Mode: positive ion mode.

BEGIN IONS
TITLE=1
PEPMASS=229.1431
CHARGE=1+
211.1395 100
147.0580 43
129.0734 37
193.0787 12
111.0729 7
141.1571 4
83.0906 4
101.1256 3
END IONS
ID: Ion formula C12H21O4+; adduct and structure open. This scan alone may not settle the call. Much of the strong signal is not assigned to this ion. Retention 1.3 min.

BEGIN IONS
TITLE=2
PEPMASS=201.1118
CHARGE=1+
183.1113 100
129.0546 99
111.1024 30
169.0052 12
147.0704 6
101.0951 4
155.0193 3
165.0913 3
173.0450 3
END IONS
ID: Tentative composition C10H17O4+. This scan alone may not settle the call. Retention 1.3 min.

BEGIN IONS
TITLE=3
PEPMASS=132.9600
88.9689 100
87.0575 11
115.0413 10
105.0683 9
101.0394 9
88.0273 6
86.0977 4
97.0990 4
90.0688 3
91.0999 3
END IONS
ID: Likely inorganic or metal-containing ion. This scan alone may not settle the call. Estimated probability 0.78. Retention 1.3 min.

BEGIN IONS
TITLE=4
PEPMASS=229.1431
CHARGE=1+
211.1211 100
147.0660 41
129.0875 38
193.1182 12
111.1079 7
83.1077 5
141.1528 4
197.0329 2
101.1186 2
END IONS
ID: Ion formula C12H21O4+; adduct and structure open. This scan alone may not settle the call. Much of the strong signal is not assigned to this ion. Retention 1.4 min.

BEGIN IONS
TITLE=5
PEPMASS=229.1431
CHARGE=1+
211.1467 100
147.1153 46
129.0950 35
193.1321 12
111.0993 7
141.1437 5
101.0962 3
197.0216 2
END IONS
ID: Tentative composition C12H21O4+. This scan alone may not settle the call. Much of the strong signal is not assigned to this ion. Retention 1.4 min.

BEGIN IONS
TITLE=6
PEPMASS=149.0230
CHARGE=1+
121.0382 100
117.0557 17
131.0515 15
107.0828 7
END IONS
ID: Tentative composition C8H5O3+. This scan alone may not settle the call. Much of the strong signal is not assigned to this ion. Retention 1.5 min.

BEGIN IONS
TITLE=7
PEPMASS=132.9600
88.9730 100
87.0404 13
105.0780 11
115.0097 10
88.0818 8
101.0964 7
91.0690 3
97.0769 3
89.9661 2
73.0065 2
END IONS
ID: Likely inorganic or metal-containing ion. This scan alone may not settle the call. Estimated probability 0.78. Retention 1.4 min.

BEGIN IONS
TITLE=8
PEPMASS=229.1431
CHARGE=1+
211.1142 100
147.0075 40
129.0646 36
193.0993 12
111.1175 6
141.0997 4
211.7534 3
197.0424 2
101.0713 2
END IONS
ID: Tentative composition C12H21O4+. This scan alone may not settle the call. Much of the strong signal is not assigned to this ion. Retention 1.4 min.

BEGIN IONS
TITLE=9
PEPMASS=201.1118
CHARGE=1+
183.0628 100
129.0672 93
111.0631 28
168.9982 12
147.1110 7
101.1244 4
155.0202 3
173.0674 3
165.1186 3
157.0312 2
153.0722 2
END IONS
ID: Tentative composition C10H17O4+. This scan alone may not settle the call. Much of the strong signal is not assigned to this ion. Retention 1.3 min.

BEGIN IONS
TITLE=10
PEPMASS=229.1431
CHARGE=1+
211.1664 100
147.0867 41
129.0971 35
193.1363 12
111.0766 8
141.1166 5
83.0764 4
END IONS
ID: Tentative composition C12H21O4+. This scan alone may not settle the call. Much of the strong signal is not assigned to this ion. Retention 1.5 min.

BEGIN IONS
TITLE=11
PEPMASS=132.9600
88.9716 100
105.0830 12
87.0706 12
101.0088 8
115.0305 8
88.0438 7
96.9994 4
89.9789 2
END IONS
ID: Likely inorganic or metal-containing ion. This scan alone may not settle the call. Estimated probability 0.78. Retention 1.4 min.

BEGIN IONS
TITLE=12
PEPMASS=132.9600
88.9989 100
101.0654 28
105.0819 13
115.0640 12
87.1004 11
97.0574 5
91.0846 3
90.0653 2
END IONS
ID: Likely inorganic or metal-containing ion. This scan alone may not settle the call. Estimated probability 0.78. Retention 1.4 min.

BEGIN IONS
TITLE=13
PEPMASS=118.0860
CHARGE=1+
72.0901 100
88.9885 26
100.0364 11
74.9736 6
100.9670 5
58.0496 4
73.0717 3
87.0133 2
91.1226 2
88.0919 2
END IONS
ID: Tentative composition C5H12NO2+. This scan alone may not settle the call. Much of the strong signal is not assigned to this ion. Retention 1.4 min.

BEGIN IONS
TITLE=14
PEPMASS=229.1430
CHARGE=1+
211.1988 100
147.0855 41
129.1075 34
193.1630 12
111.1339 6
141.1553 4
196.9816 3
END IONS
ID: Tentative composition C12H21O4+. This scan alone may not settle the call. Much of the strong signal is not assigned to this ion. Retention 1.4 min.

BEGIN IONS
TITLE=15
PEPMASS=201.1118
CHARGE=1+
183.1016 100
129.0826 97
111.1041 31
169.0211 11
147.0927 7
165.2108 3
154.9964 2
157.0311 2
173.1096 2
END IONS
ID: Tentative composition C10H17O4+. This scan alone may not settle the call. Much of the strong signal is not assigned to this ion. Retention 1.4 min.

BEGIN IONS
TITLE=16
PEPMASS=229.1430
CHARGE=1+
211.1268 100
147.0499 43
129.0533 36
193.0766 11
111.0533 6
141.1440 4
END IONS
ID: Tentative composition C12H21O4+. This scan alone may not settle the call. Much of the strong signal is not assigned to this ion. Retention 1.4 min.

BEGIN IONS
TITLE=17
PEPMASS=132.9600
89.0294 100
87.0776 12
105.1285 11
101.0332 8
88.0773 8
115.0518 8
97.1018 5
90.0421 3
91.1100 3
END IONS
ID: Likely inorganic or metal-containing ion. This scan alone may not settle the call. Estimated probability 0.78. Retention 1.4 min.

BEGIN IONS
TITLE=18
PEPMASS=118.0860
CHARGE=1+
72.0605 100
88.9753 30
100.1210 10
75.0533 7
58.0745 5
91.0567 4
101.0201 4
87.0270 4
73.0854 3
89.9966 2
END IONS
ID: Tentative composition C5H12NO2+. This scan alone may not settle the call. Much of the strong signal is not assigned to this ion. Retention 1.3 min.

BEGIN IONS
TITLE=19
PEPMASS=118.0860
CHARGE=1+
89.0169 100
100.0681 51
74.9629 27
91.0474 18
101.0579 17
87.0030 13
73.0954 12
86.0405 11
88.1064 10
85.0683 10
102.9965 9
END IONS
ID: Tentative composition C5H12NO2+. Much of the strong signal is not assigned to this ion. Retention 1.5 min.

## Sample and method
Sample origin: Homo sapiens
MS platform: LTQ Orbitrap Velos (Thermo Scientific)
Preparation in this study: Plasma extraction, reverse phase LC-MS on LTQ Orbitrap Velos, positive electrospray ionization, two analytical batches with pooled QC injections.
Sample: material: maternal plasma
Dataset: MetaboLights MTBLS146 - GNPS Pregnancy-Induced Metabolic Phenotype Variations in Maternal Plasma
